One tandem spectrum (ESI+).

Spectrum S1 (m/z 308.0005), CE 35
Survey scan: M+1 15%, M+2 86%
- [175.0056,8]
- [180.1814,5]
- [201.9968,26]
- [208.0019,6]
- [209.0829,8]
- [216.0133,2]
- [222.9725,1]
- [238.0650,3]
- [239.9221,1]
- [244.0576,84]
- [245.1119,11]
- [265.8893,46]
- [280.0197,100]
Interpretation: Reads as inorganic or metal-containing ion. This scan alone may not settle the call. Confidence 0.78. It comes off at 146 s.

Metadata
Study organism: Brassica oleracea var. capitata
Mass spectrometer: LTQ-FT (Thermo Fisher Scientific)
This injection: tissue: leaf; cultivar: K7-705; organism: Brassica oleracea var. capitata
Dataset: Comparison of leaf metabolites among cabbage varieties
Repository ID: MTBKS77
